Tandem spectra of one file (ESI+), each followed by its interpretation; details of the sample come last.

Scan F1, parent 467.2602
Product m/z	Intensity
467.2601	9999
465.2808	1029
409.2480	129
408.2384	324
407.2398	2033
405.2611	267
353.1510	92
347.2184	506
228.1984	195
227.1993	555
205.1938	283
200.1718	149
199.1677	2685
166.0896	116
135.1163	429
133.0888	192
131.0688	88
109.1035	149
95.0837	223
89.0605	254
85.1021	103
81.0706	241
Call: C23H40NaO8+; most likely C23H40O8 as [M+Na]+. No structure assigned. Confidence 0.84. Retention time: 4.5 min.
Peak formulas, by exact mass: 467.2601: C23H40NaO8+ precursor | 407.2398: C21H36NaO6+ loss of C2H4O2 | 405.2611: C22H38NaO5+ loss of CH2O3 | 347.2184: C19H32NaO4+ | 227.1993: C14H27O2+ | 205.1938: C15H25+ | 199.1677: C12H23O2+ | 135.1163: C10H15+ | 89.0605: C4H9O2+ | 81.0706: C6H9+

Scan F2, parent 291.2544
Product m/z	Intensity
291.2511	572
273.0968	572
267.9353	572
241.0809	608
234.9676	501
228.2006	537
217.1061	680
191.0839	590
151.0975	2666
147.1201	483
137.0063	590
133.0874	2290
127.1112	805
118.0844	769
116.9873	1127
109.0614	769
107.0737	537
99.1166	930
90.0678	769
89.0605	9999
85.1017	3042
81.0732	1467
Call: C16H35O4+; most likely C16H34O4 as [M+H]+. No structure assigned. A better scan would help confirm this. Confidence 0.84. Retention time: 4.4 min.
Peak formulas, by exact mass: 291.2511: C16H35O4+ precursor | 127.1112: C8H15O+ | 99.1166: C7H15+ | 85.1017: C6H13+
Ranked candidates for C16H34O4 [M+H]+: 0.26 2-[2-(2-decoxyethoxy)ethoxy]ethanol, CCCCCCCCCCOCCOCCOCCO | 0.03 2-[2-[2-(3-methylnonoxy)ethoxy]ethoxy]ethanol, CCCCCCC(C)CCOCCOCCOCCO | 0.71 not listed

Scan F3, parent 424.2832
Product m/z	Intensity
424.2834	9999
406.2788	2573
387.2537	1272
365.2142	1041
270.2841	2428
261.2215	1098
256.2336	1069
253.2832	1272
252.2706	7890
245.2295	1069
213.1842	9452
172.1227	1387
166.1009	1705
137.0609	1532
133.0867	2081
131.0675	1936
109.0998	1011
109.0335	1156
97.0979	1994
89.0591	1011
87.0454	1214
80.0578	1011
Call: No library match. No confident formula. By mass alone: 89.0591 C4H9O2+. Retention time: 4.4 min.

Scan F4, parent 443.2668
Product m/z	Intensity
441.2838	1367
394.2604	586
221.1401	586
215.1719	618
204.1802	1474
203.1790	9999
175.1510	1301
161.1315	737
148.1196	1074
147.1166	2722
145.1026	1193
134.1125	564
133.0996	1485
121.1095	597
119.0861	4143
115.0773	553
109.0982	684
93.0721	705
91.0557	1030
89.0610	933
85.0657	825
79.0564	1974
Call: Tentative composition C23H39O8+. A better scan would help confirm this. Confidence 0.77. Retention time: 4.4 min.
Peak formulas, by exact mass: 203.1790: C15H23+ | 161.1315: C12H17+ | 147.1166: C11H15+ | 119.0861: C9H11+
Ranked candidates for C23H38O8 [M+H]+: 0.16 Cochliobolin E, CC(=O)OCC1C2C(COC3OC(CO)C(O)C(O)C3O)=C(C)C1(C)CCC2C(C)C | 0.84 not listed

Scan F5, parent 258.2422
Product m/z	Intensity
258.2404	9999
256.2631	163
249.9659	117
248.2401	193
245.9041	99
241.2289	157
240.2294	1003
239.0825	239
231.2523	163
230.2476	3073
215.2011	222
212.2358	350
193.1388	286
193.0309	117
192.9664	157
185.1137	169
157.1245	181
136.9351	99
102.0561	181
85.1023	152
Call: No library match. No confident formula. Losses from the precursor: CO to 230.2476, CH2O2 to 212.2358. Retention time: 4.5 min.

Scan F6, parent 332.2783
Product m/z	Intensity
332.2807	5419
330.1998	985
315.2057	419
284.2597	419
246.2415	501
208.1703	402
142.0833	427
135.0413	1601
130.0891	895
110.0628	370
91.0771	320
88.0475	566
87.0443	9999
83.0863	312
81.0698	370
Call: Tentative composition C18H38NO4+. A better scan would help confirm this. Confidence 0.68. Retention time: 4.5 min.
Peak formulas, by exact mass: 332.2807: C18H38NO4+ precursor | 246.2415: C14H32NO2+ loss of C4H6O2 | 87.0443: C4H7O2+

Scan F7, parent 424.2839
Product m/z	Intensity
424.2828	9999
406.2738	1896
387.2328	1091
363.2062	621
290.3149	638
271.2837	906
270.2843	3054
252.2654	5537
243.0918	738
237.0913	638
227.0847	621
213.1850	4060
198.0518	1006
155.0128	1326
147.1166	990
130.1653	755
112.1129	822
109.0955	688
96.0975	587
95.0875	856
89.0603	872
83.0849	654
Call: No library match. No confident formula. Losses from the precursor: H2O to 406.2738. By mass alone: 147.1166 C11H15+, 89.0603 C4H9O2+, 83.0849 C6H11+. Retention time: 4.4 min.

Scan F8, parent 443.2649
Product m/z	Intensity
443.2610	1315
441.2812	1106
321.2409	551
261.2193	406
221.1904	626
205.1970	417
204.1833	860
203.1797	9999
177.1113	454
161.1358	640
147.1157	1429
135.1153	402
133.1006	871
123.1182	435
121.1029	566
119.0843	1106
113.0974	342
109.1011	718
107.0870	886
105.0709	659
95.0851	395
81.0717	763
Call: Tentative composition C23H39O8+. Confidence 0.56. Retention time: 4.4 min.
Peak formulas, by exact mass: 443.2610: C23H39O8+ precursor | 321.2409: C20H33O3+ | 261.2193: C18H29O+ | 221.1904: C15H25O+ | 203.1797: C15H23+ | 177.1113: C8H17O4+ | 147.1157: C11H15+ | 133.1006: C10H13+ | 119.0843: C9H11+ | 109.1011: C8H13+
Ranked candidates for C23H38O8 [M+H]+: 0.11 Cochliobolin E, CC(=O)OCC1C2C(COC3OC(CO)C(O)C(O)C3O)=C(C)C1(C)CCC2C(C)C | 0.89 not listed

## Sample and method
Source: Homo sapiens
MS platform: maXis
Material: feces (swab extract)
Extract: 90% ethanol-water
Data set: AMG Veg 500 09222016
Tags: fecal, American Gut, plant eaters
